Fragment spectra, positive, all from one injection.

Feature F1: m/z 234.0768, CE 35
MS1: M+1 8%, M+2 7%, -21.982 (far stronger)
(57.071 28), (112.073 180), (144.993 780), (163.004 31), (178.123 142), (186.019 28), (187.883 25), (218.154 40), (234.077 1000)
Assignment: Tentatively C[N+](C)(CCO)CCCS(=O)(=O)[O-] (C7H17NO4S, [M+Na]+). RT = 233 s.
Candidates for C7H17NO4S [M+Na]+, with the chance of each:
- C[N+](C)(CCO)CCCS(=O)(=O)[O-] 54%
- something else 46%

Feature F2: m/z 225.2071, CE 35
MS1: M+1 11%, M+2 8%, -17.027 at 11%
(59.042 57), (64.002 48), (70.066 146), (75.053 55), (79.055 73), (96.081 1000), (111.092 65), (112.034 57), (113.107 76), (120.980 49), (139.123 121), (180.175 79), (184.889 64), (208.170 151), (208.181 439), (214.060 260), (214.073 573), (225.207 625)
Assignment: Mass differences fit NH3 to 208.181. C12H25N4+; most likely C12H24N4 as [M+H]+. No structure assigned. RT = 241 s.
Candidates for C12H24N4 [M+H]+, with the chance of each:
- CC1CC2NC(C)NC3NC(C)CC(N1)C23 13%
- 5,12-dimethyl-1,4,8,11-tetrazacyclotetradeca-4,11-diene, CC1=NCCNCCC(C)=NCCNCC1 10%
- CC1CC2NC(C)CC3NC(C)CC(N1)N32 4%
- something else 73%

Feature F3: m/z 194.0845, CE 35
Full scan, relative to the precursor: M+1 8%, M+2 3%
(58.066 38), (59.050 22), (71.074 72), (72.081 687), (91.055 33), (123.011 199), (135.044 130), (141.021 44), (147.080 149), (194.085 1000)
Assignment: Best ion formula, uncertain: C7H16NO3S+. RT = 235 s

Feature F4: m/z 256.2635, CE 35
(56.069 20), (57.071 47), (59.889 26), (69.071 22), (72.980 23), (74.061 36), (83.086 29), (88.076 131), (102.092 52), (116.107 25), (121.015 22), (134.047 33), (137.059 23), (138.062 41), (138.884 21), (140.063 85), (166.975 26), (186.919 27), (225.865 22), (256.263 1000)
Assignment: [M+H]+ of C16H33NO; a weak lead is Palmitamide, CCCCCCCCCCCCCCCC(N)=O or something close to it. The spectrum may be mixed. RT = 243 s

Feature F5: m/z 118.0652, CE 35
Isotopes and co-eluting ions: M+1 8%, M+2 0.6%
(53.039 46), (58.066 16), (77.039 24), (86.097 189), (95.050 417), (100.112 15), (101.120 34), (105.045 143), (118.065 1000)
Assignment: Composition C8H8N+; not identified further. RT = 236 s

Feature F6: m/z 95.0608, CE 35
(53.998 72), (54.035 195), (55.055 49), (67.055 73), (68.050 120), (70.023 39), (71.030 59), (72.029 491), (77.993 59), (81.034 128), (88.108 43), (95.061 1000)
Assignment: Unassigned. The spectrum may be mixed. RT = 229 s

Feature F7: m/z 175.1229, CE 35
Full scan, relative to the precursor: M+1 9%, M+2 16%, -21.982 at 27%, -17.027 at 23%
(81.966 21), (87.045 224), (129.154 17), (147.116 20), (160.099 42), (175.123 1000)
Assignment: Best ion formula, uncertain: C11H15N2+. A better scan would help confirm this. RT = 237 s

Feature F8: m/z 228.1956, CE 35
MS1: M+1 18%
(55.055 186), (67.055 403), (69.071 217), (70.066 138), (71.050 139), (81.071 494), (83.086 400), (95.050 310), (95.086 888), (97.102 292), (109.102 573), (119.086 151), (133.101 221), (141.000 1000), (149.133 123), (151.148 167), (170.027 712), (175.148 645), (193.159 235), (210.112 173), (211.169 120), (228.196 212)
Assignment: Mass differences fit NH3 to 211.169, H2O + NH3 to 193.159. C13H26NO2+; most likely C13H25NO2 as [M+H]+. No structure assigned. RT = 240 s.
Candidates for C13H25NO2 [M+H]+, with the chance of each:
- 13-aminotridec-8-enoic acid, NCCCCC=CCCCCCCC(=O)O 33%
- something else 67%

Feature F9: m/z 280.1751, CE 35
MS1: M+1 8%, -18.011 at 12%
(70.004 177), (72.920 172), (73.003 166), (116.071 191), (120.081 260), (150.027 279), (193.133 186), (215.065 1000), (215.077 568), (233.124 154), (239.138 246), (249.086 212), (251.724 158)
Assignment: Fragments with one fitting formula: 120.081 C8H10N+, 116.071 C5H10NO2+. RT = 238 s

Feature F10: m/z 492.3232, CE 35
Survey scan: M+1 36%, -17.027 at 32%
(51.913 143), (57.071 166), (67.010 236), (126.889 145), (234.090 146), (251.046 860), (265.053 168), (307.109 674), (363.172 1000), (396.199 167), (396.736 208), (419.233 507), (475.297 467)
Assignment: C28H47NO4P+; most likely C28H43O4P as [M+NH4]+. No structure assigned. RT = 242 s

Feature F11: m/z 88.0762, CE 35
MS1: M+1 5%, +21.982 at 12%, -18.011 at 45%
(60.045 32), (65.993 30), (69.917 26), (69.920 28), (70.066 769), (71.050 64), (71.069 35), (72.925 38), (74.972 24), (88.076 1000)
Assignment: Mass differences fit H2O to 70.066. C4H10NO+; most likely C4H9NO as [M+H]+. No structure assigned. RT = 235 s.
Candidates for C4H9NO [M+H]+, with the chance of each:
- 3-aminobut-3-en-2-ol, C=C(N)C(C)O 6%
- 1-aminobut-3-en-1-ol, C=CCC(N)O 4%
- 2-methylazetidin-2-ol, CC1(O)CCN1 4%
- something else 86%

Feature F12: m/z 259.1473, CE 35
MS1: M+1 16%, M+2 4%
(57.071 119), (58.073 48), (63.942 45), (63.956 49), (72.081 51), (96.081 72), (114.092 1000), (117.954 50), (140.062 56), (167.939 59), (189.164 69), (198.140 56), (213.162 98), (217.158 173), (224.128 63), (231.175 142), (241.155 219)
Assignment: Fragments with one fitting formula: 114.092 C6H12NO+, 96.081 C6H10N+, 72.081 C4H10N+. Tentative formulas, best first: C12H23N2O2S+, score 0.33. RT = 233 s

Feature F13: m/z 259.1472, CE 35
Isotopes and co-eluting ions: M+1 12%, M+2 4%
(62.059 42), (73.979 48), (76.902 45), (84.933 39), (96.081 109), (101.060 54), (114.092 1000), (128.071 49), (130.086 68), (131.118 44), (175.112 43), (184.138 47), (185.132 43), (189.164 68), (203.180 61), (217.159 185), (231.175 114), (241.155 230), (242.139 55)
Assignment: Fragments with one fitting formula: 130.086 C6H12NO2+, 114.092 C6H12NO+, 101.060 C5H9O2+, 96.081 C6H10N+. Tentative formulas, best first: C12H23N2O2S+, score 0.60. RT = 245 s

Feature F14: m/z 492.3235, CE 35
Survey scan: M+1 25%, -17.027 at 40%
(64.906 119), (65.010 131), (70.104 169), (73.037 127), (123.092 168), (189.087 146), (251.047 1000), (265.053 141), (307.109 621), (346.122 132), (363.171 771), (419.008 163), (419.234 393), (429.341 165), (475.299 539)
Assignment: Mass differences fit NH3 to 475.299. Composition C28H47NO4P+; not identified further. A better scan would help confirm this. RT = 231 s

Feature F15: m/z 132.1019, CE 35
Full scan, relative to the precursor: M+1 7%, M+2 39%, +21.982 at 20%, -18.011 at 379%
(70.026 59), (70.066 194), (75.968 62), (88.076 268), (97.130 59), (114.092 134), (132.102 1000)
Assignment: Mass differences fit H2O to 114.092. Likely 4-(2-Hydroxyethyl)morpholine, OCCN1CCOCC1 or a close isomer (C6H13NO2, [M+H]+). RT = 245 s.
Candidates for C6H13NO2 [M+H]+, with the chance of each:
- 4-(2-Hydroxyethyl)morpholine, OCCN1CCOCC1 73%
- something else 27%

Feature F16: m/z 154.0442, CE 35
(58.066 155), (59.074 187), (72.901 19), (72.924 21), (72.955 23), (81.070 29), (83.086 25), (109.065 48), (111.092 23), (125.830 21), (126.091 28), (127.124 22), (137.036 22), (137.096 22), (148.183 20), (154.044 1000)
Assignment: Fragments with one fitting formula: 109.065 C7H9O+, 81.070 C6H9+. RT = 231 s

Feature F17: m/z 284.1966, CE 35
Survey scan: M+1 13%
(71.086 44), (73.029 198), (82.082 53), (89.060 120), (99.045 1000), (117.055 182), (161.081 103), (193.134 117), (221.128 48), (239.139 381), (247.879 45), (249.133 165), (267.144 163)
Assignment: Mass differences fit C2H7N to 239.139, C3H9NO2 to 193.134. Best ion formula, uncertain: C14H26N3O3+. A better scan would help confirm this. RT = 235 s

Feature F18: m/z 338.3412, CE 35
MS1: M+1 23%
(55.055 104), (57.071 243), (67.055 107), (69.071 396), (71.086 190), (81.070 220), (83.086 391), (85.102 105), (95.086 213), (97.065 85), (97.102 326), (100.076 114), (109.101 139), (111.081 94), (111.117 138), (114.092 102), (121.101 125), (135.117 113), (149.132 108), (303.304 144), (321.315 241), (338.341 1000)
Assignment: Mass differences fit NH3 to 321.315, H2O + NH3 to 303.304. C22H44NO+; most likely C22H43NO as [M+H]+. No structure assigned. RT = 241 s

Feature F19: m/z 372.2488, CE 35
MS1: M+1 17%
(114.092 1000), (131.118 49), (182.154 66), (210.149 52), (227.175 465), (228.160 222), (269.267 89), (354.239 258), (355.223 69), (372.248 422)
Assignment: Mass differences fit H2O to 354.239. C18H34N3O5+; most likely C18H33N3O5 as [M+H]+. No structure assigned. RT = 240 s.
Candidates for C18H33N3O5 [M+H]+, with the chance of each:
- NC(=O)CCCCCNC(=O)CCCCCNC(=O)CCCCC(=O)O (in silico) 12%
- CC(=O)CCC(NC(=O)CCCCCNC(=O)CCCCCN)C(=O)O (in silico) 3%
- something else 85%

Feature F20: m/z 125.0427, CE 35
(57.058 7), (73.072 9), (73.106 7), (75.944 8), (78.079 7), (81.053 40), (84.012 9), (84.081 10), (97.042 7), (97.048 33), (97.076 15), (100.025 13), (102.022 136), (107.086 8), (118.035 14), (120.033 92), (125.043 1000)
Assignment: Best ion formula, uncertain: C6H6NO2+. The selected precursor is its M+1 isotope peak. The spectrum may be mixed. RT = 244 s

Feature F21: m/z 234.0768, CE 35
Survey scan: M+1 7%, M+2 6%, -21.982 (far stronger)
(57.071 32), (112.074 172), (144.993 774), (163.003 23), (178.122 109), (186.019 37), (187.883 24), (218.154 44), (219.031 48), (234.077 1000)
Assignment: Tentatively C[N+](C)(CCO)CCCS(=O)(=O)[O-] (C7H17NO4S, [M+Na]+). RT = 245 s.
Candidates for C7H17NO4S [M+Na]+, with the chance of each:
- C[N+](C)(CCO)CCCS(=O)(=O)[O-] 54%
- something else 46%

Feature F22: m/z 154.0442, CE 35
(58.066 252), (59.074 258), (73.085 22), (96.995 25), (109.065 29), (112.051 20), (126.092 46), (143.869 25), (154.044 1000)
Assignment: Fragments with one fitting formula: 109.065 C7H9O+. RT = 243 s

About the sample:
Mass spectrometer: Q Exactive
Preparation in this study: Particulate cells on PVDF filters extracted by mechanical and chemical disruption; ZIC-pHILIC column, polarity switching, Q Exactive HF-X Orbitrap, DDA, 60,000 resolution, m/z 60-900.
Run type: pooled QC
Method: HILIC positive mode DDA
Run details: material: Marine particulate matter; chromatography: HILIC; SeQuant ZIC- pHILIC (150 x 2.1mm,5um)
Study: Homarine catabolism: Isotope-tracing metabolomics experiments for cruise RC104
